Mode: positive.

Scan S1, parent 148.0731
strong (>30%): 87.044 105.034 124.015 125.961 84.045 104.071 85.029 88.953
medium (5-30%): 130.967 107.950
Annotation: The ion is C7H11NNaO+. This ion alone may not settle the call. Some main peaks are unassigned, so the spectrum may be mixed. RT = 1.7 min

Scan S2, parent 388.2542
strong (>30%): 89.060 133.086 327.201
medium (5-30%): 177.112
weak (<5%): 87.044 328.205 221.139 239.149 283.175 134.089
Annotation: [M+NH4]+ of C16H34O9, probably Octaethylene glycol, OCCOCCOCCOCCOCCOCCOCCOCCO. Class: Organooxygen compounds. RT = 1.7 min.
Candidates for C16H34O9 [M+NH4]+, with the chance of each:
  Octaethylene glycol, OCCOCCOCCOCCOCCOCCOCCOCCO, p=88%
  other, p=12%
Annotated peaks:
  m/z 327.201 C14H31O8+ from *OCCOCCOCCOCCOCCOCCOCCO
  m/z 177.112 C8H17O4+ from *CCOCCOCCOCCO
  m/z 89.060 C4H9O2+ from *CCOCCO
  m/z 87.044 C4H7O2+

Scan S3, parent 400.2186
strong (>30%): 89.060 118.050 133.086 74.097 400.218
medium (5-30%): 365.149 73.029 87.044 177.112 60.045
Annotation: Likely formula C17H29N5O6 ([M+H]+, ion C17H30N5O6+). Class: Carboxylic acids and derivatives. A better scan would help confirm this. RT = 1.7 min.
Candidates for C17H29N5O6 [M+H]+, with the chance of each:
  CCCC=CC(=O)NC(CCCNC(=N)N)C(=O)NC(CCC(=O)O)C(=O)O (in silico), p=16%
  other, p=84%
Annotated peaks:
  m/z 400.218 C17H30N5O6+ (precursor)
  m/z 177.112 C8H17O4+
  m/z 118.050 C4H8NO3+
  m/z 89.060 C4H9O2+
  m/z 87.044 C4H7O2+
  m/z 74.097 C4H12N+
  m/z 73.029 C3H5O2+
  m/z 60.045 C2H6NO+

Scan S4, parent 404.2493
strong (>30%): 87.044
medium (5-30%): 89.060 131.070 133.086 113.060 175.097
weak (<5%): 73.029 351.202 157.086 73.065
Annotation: Best ion formula, uncertain: C16H38NO10+. This ion alone may not settle the call. RT = 1.7 min.
Annotated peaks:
  m/z 175.097 C8H15O4+
  m/z 131.070 C6H11O3+
  m/z 113.060 C6H9O2+
  m/z 89.060 C4H9O2+
  m/z 87.044 C4H7O2+
  m/z 73.029 C3H5O2+

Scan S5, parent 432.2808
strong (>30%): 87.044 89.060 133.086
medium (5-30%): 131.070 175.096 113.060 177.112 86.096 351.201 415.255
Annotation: [M+NH4]+ of C18H38O10, probably Nonaethylene glycol, OCCOCCOCCOCCOCCOCCOCCOCCOCCO. Class: Organooxygen compounds. RT = 1.7 min.
Candidates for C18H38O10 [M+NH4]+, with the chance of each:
  Nonaethylene glycol, OCCOCCOCCOCCOCCOCCOCCOCCOCCO, p=76%
  other, p=24%
Annotated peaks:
  m/z 415.255 C18H39O10+ loss of NH3
  m/z 351.201 C16H31O8+ loss of C2H11NO2
  m/z 177.112 C8H17O4+ from *CCOCCOCCOCCO
  m/z 175.096 C8H15O4+
  m/z 131.070 C6H11O3+
  m/z 113.060 C6H9O2+
  m/z 89.060 C4H9O2+ from *CCOCCO
  m/z 87.044 C4H7O2+

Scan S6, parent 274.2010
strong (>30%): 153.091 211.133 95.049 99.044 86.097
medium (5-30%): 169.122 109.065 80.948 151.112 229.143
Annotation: Best ion formula, uncertain: C14H28NO4+. A better scan would help confirm this. RT = 1.8 min.
Annotated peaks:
  m/z 229.143 C12H21O4+ loss of C2H7N
  m/z 211.133 C12H19O3+ loss of C2H9NO
  m/z 169.122 C10H17O2+
  m/z 109.065 C7H9O+
  m/z 99.044 C5H7O2+
  m/z 95.049 C6H7O+
  m/z 86.097 C5H12N+

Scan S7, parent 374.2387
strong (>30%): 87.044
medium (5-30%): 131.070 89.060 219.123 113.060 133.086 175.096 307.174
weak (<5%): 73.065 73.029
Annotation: Best ion formula, uncertain: C15H36NO9+. RT = 1.8 min.
Candidates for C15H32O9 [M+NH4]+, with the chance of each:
  COC(O)COCCOCCOCCOCCOCCOCCO, p=41%
  other, p=59%
Annotated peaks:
  m/z 307.174 C14H27O7+ loss of CH9NO2
  m/z 175.096 C8H15O4+
  m/z 131.070 C6H11O3+
  m/z 113.060 C6H9O2+
  m/z 89.060 C4H9O2+
  m/z 87.044 C4H7O2+

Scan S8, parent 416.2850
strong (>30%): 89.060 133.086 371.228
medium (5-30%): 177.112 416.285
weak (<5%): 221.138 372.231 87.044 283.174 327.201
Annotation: Likely formula C18H38O9 ([M+NH4]+, ion C18H42NO9+). Class: Organooxygen compounds. RT = 1.8 min.
Candidates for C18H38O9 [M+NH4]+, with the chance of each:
  3,6,9,12,15,18,21,24-octaoxahexacosan-1-ol, CCOCCOCCOCCOCCOCCOCCOCCOCCO, p=41%
  other, p=59%
Annotated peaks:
  m/z 416.285 C18H42NO9+ (precursor)
  m/z 371.228 C16H35O9+ loss of C2H7N
  m/z 221.138 C10H21O5+
  m/z 177.112 C8H17O4+
  m/z 89.060 C4H9O2+

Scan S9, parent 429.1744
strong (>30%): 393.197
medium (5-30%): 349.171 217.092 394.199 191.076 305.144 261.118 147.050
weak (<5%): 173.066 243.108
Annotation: The ion is C19H26N4NaO6+. This ion alone may not settle the call. Some main peaks are unassigned, so the spectrum may be mixed. RT = 1.8 min

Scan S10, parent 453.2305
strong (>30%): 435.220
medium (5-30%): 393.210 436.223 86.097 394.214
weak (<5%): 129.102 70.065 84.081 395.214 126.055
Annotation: Best ion formula, uncertain: C28H29N4O2+. A better scan would help confirm this. RT = 1.9 min

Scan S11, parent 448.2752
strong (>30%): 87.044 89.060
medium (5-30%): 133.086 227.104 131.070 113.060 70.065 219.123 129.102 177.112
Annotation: Best ion formula, uncertain: C18H42NO11+. RT = 1.9 min.
Annotated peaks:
  m/z 219.123 C10H19O5+
  m/z 177.112 C8H17O4+
  m/z 131.070 C6H11O3+
  m/z 113.060 C6H9O2+
  m/z 89.060 C4H9O2+
  m/z 87.044 C4H7O2+

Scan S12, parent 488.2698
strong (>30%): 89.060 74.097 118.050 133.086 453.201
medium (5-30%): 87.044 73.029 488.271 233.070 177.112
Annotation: Best ion formula, uncertain: C20H42NO12+. RT = 1.9 min.
Annotated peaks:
  m/z 488.271 C20H42NO12+ (precursor)
  m/z 177.112 C8H17O4+
  m/z 118.050 C4H8NO3+
  m/z 89.060 C4H9O2+
  m/z 87.044 C4H7O2+
  m/z 74.097 C4H12N+
  m/z 73.029 C3H5O2+

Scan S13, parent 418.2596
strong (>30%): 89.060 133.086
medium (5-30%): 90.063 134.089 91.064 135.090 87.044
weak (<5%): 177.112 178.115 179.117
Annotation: Small ions: 89.060 C4H9O2+, 87.044 C4H7O2+. Candidate ion formulas, none certain: C24H36NO5+ (score 0.17, explains 50%). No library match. RT = 1.9 min

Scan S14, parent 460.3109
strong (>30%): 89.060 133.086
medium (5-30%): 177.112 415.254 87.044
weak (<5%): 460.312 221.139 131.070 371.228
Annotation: [M+NH4]+ of C20H42O10; best candidate, uncertain: PEG-10EO, CCOCCOCCOCCOCCOCCOCCOCCOCCOCCO. Class: Organooxygen compounds. RT = 1.9 min.
Candidates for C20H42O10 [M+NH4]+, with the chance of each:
  PEG-10EO, CCOCCOCCOCCOCCOCCOCCOCCOCCOCCO, p=55%
  other, p=45%
Annotated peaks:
  m/z 460.312 C20H46NO10+ (precursor)
  m/z 415.254 C18H39O10+ loss of C2H7N
  m/z 177.112 C8H17O4+
  m/z 89.060 C4H9O2+
  m/z 87.044 C4H7O2+

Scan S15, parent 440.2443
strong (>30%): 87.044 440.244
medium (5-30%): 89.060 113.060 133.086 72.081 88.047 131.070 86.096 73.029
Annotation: Small ions: 131.070 C6H11O3+, 113.060 C6H9O2+, 89.060 C4H9O2+, 87.044 C4H7O2+, 86.096 C5H12N+, 73.029 C3H5O2+, 72.081 C4H10N+. Candidate ion formulas, none certain: C26H34NO5+ (score 0.20, explains 86%). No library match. RT = 1.9 min

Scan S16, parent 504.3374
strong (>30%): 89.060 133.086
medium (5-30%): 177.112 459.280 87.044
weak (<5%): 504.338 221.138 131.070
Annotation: [M+NH4]+ of C22H46O11; best candidate, uncertain: CCOCCOCCOCCOCCOCCOCCOCCOCCOCCOCCO. Class: Organooxygen compounds. RT = 2.0 min.
Candidates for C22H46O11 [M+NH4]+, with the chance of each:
  CCOCCOCCOCCOCCOCCOCCOCCOCCOCCOCCO, p=64%
  OCCOCCOCCOCCOCCCCOCCOCCOCCOCCOCCO, p=3%
  other, p=33%
Annotated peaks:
  m/z 504.338 C22H50NO11+ (precursor)
  m/z 459.280 C20H43O11+ loss of C2H7N
  m/z 177.112 C8H17O4+
  m/z 89.060 C4H9O2+
  m/z 87.044 C4H7O2+

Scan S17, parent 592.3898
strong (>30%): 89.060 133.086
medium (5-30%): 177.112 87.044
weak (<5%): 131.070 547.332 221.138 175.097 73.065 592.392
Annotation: Likely formula C26H54O13 ([M+NH4]+, ion C26H58NO13+). Class: Organooxygen compounds. RT = 2.1 min.
Candidates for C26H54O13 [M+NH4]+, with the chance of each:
  CCOCCOCCOCCOCCOCCOCCOCCOCCOCCOCCOCCOCCO, p=43%
  OCCOCCOCCOCCOCCOCCCCOCCOCCOCCOCCOCCOCCO, p=5%
  other, p=52%
Annotated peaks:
  m/z 592.392 C26H58NO13+ (precursor)
  m/z 177.112 C8H17O4+
  m/z 89.060 C4H9O2+
  m/z 87.044 C4H7O2+

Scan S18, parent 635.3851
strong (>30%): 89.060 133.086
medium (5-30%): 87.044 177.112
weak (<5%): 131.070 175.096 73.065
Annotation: [M+H]+ of C28H58O15, probably HO-PEG14-OH, OCCOCCOCCOCCOCCOCCOCCOCCOCCOCCOCCOCCOCCOCCO. Class: Organooxygen compounds. RT = 2.2 min.
Candidates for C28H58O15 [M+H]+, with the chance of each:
  HO-PEG14-OH, OCCOCCOCCOCCOCCOCCOCCOCCOCCOCCOCCOCCOCCOCCO, p=83%
  other, p=17%
Annotated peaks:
  m/z 177.112 C8H17O4+ from *CCOCCOCCOCCO
  m/z 89.060 C4H9O2+ from *CCOCCO
  m/z 87.044 C4H7O2+

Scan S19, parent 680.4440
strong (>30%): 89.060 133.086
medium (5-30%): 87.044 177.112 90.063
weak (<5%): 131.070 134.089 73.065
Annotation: Likely formula C30H62O15 ([M+NH4]+, ion C30H66NO15+). Class: Organooxygen compounds. RT = 2.2 min.
Candidates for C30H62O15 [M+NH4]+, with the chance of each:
  CCOCCOCCOCCOCCOCCOCCOCCOCCOCCOCCOCCOCCOCCOCCO, p=43%
  OCCOCCOCCOCCOCCOCCOCCCCOCCOCCOCCOCCOCCOCCOCCO, p=17%
  other, p=40%
Annotated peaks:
  m/z 177.112 C8H17O4+
  m/z 89.060 C4H9O2+
  m/z 87.044 C4H7O2+

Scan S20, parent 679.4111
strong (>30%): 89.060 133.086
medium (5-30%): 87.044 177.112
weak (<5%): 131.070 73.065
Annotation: [M+H]+ of C30H62O16, probably HO-PEG15-OH, OCCOCCOCCOCCOCCOCCOCCOCCOCCOCCOCCOCCOCCOCCOCCO. Class: Organooxygen compounds. RT = 2.2 min.
Candidates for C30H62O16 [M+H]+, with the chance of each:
  HO-PEG15-OH, OCCOCCOCCOCCOCCOCCOCCOCCOCCOCCOCCOCCOCCOCCOCCO, p=86%
  other, p=14%
Annotated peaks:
  m/z 177.112 C8H17O4+ from *CCOCCOCCOCCO
  m/z 131.070 C6H11O3+
  m/z 89.060 C4H9O2+ from *CCOCCO
  m/z 87.044 C4H7O2+

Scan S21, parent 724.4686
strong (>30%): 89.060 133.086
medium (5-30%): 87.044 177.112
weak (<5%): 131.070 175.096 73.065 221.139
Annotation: Best ion formula, uncertain: C32H70NO16+. RT = 2.2 min.
Candidates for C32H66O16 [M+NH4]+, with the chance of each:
  OCCOCCOCCOCCOCCOCCOCCOCCCCOCCOCCOCCOCCOCCOCCOCCO (in silico), p=11%
  CCOCCOCCOCCOCCOCCOCCOCCOCCOCCOCCOCCOCCOCCOCCOCCO, p=4%
  other, p=85%
Annotated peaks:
  m/z 177.112 C8H17O4+
  m/z 131.070 C6H11O3+
  m/z 89.060 C4H9O2+
  m/z 87.044 C4H7O2+

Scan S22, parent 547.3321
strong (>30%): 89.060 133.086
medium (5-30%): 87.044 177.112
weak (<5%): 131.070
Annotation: [M+H]+ of C24H50O13, probably dodecaethylene glycol, OCCOCCOCCOCCOCCOCCOCCOCCOCCOCCOCCOCCO. Class: Organooxygen compounds. RT = 2.3 min.
Candidates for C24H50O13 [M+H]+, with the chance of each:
  dodecaethylene glycol, OCCOCCOCCOCCOCCOCCOCCOCCOCCOCCOCCOCCO, p=84%
  other, p=16%
Annotated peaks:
  m/z 177.112 C8H17O4+ from *CCOCCOCCOCCO
  m/z 89.060 C4H9O2+ from *CCOCCO
  m/z 87.044 C4H7O2+

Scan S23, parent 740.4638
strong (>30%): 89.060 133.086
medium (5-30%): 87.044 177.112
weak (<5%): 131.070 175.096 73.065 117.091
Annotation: [M+NH4]+ of C32H66O17, probably HO-PEG16-OH, OCCOCCOCCOCCOCCOCCOCCOCCOCCOCCOCCOCCOCCOCCOCCOCCO. Class: Organooxygen compounds. RT = 2.3 min.
Candidates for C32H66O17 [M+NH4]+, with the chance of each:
  HO-PEG16-OH, OCCOCCOCCOCCOCCOCCOCCOCCOCCOCCOCCOCCOCCOCCOCCOCCO, p=84%
  other, p=16%
Annotated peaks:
  m/z 177.112 C8H17O4+ from *CCOCCOCCOCCO
  m/z 131.070 C6H11O3+
  m/z 89.060 C4H9O2+ from *CCOCCO
  m/z 87.044 C4H7O2+

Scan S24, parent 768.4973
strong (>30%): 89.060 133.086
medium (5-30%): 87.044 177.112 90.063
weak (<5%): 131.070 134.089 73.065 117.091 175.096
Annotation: Likely formula C34H70O17 ([M+NH4]+, ion C34H74NO17+). Class: Organooxygen compounds. RT = 2.3 min.
Candidates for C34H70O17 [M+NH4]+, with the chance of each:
  CCOCCOCCOCCOCCOCCOCCOCCOCCOCCOCCOCCOCCOCCOCCOCCOCCO (in silico), p=14%
  other, p=86%
Annotated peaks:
  m/z 177.112 C8H17O4+
  m/z 131.070 C6H11O3+
  m/z 89.060 C4H9O2+
  m/z 87.044 C4H7O2+

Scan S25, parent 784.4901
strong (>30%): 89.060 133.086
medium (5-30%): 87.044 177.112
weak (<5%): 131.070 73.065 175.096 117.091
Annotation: [M+NH4]+ of C34H70O18, probably HO-PEG17-OH, OCCOCCOCCOCCOCCOCCOCCOCCOCCOCCOCCOCCOCCOCCOCCOCCOCCO. Class: Organooxygen compounds. RT = 2.3 min.
Candidates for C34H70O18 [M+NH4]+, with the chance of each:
  HO-PEG17-OH, OCCOCCOCCOCCOCCOCCOCCOCCOCCOCCOCCOCCOCCOCCOCCOCCOCCO, p=87%
  other, p=13%
Annotated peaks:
  m/z 177.112 C8H17O4+ from *CCOCCOCCOCCO
  m/z 131.070 C6H11O3+
  m/z 89.060 C4H9O2+ from *CCOCCO
  m/z 87.044 C4H7O2+

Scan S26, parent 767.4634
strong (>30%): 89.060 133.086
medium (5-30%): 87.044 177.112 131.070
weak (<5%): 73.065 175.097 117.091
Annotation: [M+H]+ of C34H70O18, probably HO-PEG17-OH, OCCOCCOCCOCCOCCOCCOCCOCCOCCOCCOCCOCCOCCOCCOCCOCCOCCO. Class: Organooxygen compounds. RT = 2.3 min.
Candidates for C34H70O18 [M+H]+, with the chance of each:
  HO-PEG17-OH, OCCOCCOCCOCCOCCOCCOCCOCCOCCOCCOCCOCCOCCOCCOCCOCCOCCO, p=80%
  other, p=20%
Annotated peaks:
  m/z 177.112 C8H17O4+ from *CCOCCOCCOCCO
  m/z 131.070 C6H11O3+
  m/z 89.060 C4H9O2+ from *CCOCCO
  m/z 87.044 C4H7O2+

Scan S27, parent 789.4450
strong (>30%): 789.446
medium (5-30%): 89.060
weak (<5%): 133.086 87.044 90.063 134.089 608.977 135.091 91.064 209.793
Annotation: [M+Na]+ of C34H70O18, probably HO-PEG17-OH, OCCOCCOCCOCCOCCOCCOCCOCCOCCOCCOCCOCCOCCOCCOCCOCCOCCO. Class: Organooxygen compounds. This ion alone may not settle the call. RT = 2.3 min.
Annotated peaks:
  m/z 789.446 C34H70NaO18+ (precursor)
  m/z 89.060 C4H9O2+ from *CCOCCO
  m/z 87.044 C4H7O2+

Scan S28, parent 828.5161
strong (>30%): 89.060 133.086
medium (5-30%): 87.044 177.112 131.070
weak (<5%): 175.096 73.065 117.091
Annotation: [M+NH4]+ of C36H74O19, probably OCCOCCOCCOCCOCCOCCOCCOCCOCCOCCOCCOCCOCCOCCOCCOCCOCCOCCO. Class: Organooxygen compounds. RT = 2.3 min.
Candidates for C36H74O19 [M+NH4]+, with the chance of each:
  OCCOCCOCCOCCOCCOCCOCCOCCOCCOCCOCCOCCOCCOCCOCCOCCOCCOCCO, p=70%
  other, p=30%
Annotated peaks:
  m/z 177.112 C8H17O4+ from *CCOCCOCCOCCO
  m/z 131.070 C6H11O3+
  m/z 89.060 C4H9O2+ from *CCOCCO
  m/z 87.044 C4H7O2+

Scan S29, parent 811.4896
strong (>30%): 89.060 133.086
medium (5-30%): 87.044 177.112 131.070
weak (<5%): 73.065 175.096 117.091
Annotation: Best ion formula, uncertain: C36H75O19+. Class: Organooxygen compounds. RT = 2.4 min.
Annotated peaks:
  m/z 177.112 C8H17O4+
  m/z 131.070 C6H11O3+
  m/z 89.060 C4H9O2+
  m/z 87.044 C4H7O2+

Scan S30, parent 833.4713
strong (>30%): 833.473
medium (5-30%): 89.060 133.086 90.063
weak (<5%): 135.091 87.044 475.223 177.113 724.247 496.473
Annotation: Best ion formula, uncertain: C36H74NaO19+. Class: Organooxygen compounds. This ion alone may not settle the call. RT = 2.4 min.
Annotated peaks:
  m/z 833.473 C36H74NaO19+ (precursor)
  m/z 89.060 C4H9O2+
  m/z 87.044 C4H7O2+

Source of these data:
Source given for the study: environmental samples
Acquired on: Q Exactive
Preparation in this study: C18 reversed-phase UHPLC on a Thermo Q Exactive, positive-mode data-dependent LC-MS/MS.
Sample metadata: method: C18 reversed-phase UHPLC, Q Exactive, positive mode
Data set: EMP 500 Metabolomics
Accession: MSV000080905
